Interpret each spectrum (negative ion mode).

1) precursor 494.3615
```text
494.3612	100 = precursor
405.2777	3 = C21H42O5P- (C4H11NO lost)
168.0436	2 = C4H11NO4P-
423.2881	1 = C21H44O6P- (C4H9N lost)
297.2803	1 = C19H37O2-
78.9596	1 = O3P-
```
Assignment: Ion formula probably C25H53NO6P-. (p = 0.68). CE 25.
Possible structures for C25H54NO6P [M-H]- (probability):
- CCCCCCCCCCCCCCCCCCOCC(O)COP(=O)(O)OCCN(C)C: 0.15
- other: 0.85

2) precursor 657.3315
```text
577.3741	100 = C33H53O8- (SO3 lost)
657.3302	83 = precursor
96.9609	63 = HO4S-
578.3779	27
481.2996	7 = C27H45O5S-
255.2335	5 = C16H31O2-
195.1030	5 = C11H15O3-
559.3637	4
480.2962	3
281.2484	3
482.3022	2
```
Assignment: Tentatively CC(C)C(CCC(C)C1CCC2C3CC=C4CC(OS(=O)(=O)O)CCC4(C)C3CCC12C)OC1OC(C(=O)O)C(O)C(O)C1O or a related isomer (C33H54O11S, [M-H]-). Likely class: Steroids and steroid derivatives. (p = 0.51). CE 25.
Possible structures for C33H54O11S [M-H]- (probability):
- CC(C)CCCC(C)C1CCC2C3CC(OS(=O)(=O)O)C4CC(OC5OC(C(=O)O)C(O)C(O)C5O)CCC4(C)C3=CCC12C (in silico): 0.13
- CC(C)C(CCC(C)C1CCC2C3CC=C4CC(OS(=O)(=O)O)CCC4(C)C3CCC12C)OC1OC(C(=O)O)C(O)C(O)C1O: 0.11
- other: 0.76

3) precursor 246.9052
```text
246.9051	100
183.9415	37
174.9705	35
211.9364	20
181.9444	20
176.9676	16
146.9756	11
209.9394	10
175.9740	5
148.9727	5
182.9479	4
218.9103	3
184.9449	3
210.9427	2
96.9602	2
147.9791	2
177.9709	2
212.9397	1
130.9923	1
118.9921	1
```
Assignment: Ion formula probably C8Cl3N2O-. What was isolated is the M+2 isotope of that ion. CE 50.

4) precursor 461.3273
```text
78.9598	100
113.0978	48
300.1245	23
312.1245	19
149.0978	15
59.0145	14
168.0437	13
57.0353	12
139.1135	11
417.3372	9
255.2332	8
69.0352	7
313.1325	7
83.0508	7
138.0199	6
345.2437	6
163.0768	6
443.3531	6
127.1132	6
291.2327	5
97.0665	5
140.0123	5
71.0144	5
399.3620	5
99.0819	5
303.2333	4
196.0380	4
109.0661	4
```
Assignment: Ion formula C28H45O5-; adduct and structure open. Some main peaks are unassigned, so the spectrum may be mixed. CE 50.

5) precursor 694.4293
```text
694.4285	100 = precursor
634.4076	63 = C32H61NO9P- (C2H4O2 lost)
635.4106	13
648.4235	4 = C33H63NO9P- (CH2O2 lost)
648.6283	4
171.1021	2
```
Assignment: Ion formula probably C34H65NO11P-. (p = 0.78). CE 10.

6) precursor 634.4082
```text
634.4075	100 = precursor
171.1024	11 = C9H15O3-
255.2325	4 = C16H31O2-
480.3091	1 = C23H47NO7P-
```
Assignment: Ion C32H61NO9P-, likely [M-H]- of C32H62NO9P; structure open. Likely class: Glycerophospholipids. (p = 0.99). CE 10.
Possible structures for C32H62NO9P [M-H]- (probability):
- CCCCCCCCCCCCCCCC(=O)OCC(COP(=O)(O)OCCN(C)C)OC(=O)CCCCCCCC=O: 0.15
- other: 0.85

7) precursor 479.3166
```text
233.1548	100 = C15H21O2-
234.1582	11
205.1600	6 = C14H21O-
479.3164	6 = precursor
162.0689	3
```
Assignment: Ion formula probably C31H43O4-. Likely class: Benzene and substituted derivatives. (p = 0.60). CE 50.

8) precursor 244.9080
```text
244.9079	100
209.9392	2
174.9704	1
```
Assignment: Ion C8Cl3N2O-, likely [M-H]- of C8HCl3N2O; structure open. Likely class: Phenols. A better scan would help confirm this. (p = 0.92). CE 30.
Possible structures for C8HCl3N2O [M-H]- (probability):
- N#Cc1c(O)c(Cl)c(Cl)c(C#N)c1Cl: 0.46
- 3,4,6-trichloro-5-hydroxybenzene-1,2-dicarbonitrile, N#Cc1c(Cl)c(O)c(Cl)c(Cl)c1C#N: 0.07
- N#Cc1c(O)c(Cl)c(C#N)c(Cl)c1Cl (in silico): 0.03
- other: 0.44

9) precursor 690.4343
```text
690.4339	100 = precursor
227.1277	2 = C12H19O4-
631.3585	2 = C32H56O10P- (C3H9N lost)
644.5978	2
```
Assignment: Ion formula probably C35H65NO10P-. (p = 0.59). CE 10.

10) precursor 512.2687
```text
96.9600	100 = HO4S-
512.2684	60 = precursor
432.3115	6 = C26H42NO4- (SO3 lost)
414.3012	2
```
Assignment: Tentatively Sulfoglycolithocholic acid, CC(CCC(=O)NCC(=O)O)C1CCC2C3CCC4CC(OS(=O)(=O)O)CCC4(C)C3CCC12C or a related isomer (C26H43NO7S, [M-H]-). Likely class: Steroids and steroid derivatives. (p = 0.64). CE 30.
Possible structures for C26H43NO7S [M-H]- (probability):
- Sulfoglycolithocholic acid, CC(CCC(=O)NCC(=O)O)C1CCC2C3CCC4CC(OS(=O)(=O)O)CCC4(C)C3CCC12C: 0.49
- other: 0.51

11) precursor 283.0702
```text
78.9189	100 = Br-
283.0700	11 = precursor
266.9634	9
208.9761	5
210.9758	3
203.1071	3
267.0791	2
79.9572	2
```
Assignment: Ion C14H20BrO-, likely [M-H]- of C14H21BrO; structure open. (p = 0.79). CE 50.
Possible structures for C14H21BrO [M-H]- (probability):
- 4-bromo-2,6-ditert-butylphenol, CC(C)(C)c1cc(Br)cc(C(C)(C)C)c1O: 0.11
- 2-bromo-4,6-ditert-butylphenol, CC(C)(C)c1cc(Br)c(O)c(C(C)(C)C)c1: 0.06
- other: 0.83

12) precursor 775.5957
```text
775.5963	100 = precursor
715.5740	72 = C40H80N2O6P- (C2H4O2 lost)
716.5780	19
```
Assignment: Probably SM 36:1;O2, C41H83N2O6P, as [M+HCOO]-. (p = 0.89). CE 10.

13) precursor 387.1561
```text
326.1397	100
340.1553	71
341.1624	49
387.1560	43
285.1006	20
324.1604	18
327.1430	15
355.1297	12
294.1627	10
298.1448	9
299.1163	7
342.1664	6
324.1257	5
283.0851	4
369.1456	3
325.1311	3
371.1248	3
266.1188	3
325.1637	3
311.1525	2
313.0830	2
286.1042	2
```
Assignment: Ion C20H23N2O6-, likely [M-H]- of C20H24N2O6; structure open. CE 50.

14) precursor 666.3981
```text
666.3966	100 = precursor
606.3763	75 = C30H57NO9P- (C2H4O2 lost)
607.3794	15
115.0397	4 = C5H7O3-
620.3917	4 = C31H59NO9P- (CH2O2 lost)
620.5971	3
```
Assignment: Ion formula probably C32H61NO11P-. Likely class: Glycerophospholipids. (p = 0.81). CE 10.

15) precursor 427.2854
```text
163.1128	100 = C11H15O-
179.1078	60 = C11H15O2-
207.1392	36 = C13H19O2-
337.2175	24 = C23H29O2- (C4H10O2 lost)
320.1783	13
335.2019	11
164.1162	9
278.1314	6
180.1112	5
338.2209	5
208.1425	4
305.1550	3
277.1235	3
133.1023	3
321.1819	3
336.2053	2
```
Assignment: Ion formula probably C27H39O4-. (p = 0.88). CE 50.
Possible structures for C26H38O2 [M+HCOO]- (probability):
- AO44B25, CCCC(c1cc(C(C)(C)C)c(O)cc1C)c1cc(C(C)(C)C)c(O)cc1C: 0.30
- other: 0.70

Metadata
Study organism: Homo sapiens
Data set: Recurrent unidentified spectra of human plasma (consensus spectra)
